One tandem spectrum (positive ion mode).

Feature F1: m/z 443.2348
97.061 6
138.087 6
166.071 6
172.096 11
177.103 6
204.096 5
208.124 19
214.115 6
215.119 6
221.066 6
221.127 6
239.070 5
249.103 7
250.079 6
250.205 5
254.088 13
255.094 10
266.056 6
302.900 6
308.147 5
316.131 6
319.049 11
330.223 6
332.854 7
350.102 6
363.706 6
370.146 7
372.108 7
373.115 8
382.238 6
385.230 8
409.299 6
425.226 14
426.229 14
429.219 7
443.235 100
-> Precursor loses H2O to 425.226. Main product ions: 425.226 C28H29N2O2+, 385.230 C26H29N2O+, 255.094 C18H11N2+, 172.096 C8H14NO3+. Best ion formula, uncertain: C28H31N2O3+. Retention 266 s.

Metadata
Listed for the study as a whole: Homo sapiens, environmental samples
Instrument: maXis
Study design: Skin swabs from Hadza people and from chimpanzees, plus environmental items such as repellents, were profiled by untargeted LC-MS/MS. The design compares skin of different body sites and species against control blanks.
Preparation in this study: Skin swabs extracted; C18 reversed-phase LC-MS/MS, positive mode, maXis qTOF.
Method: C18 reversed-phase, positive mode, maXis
Material: DEET insect repellent
Study: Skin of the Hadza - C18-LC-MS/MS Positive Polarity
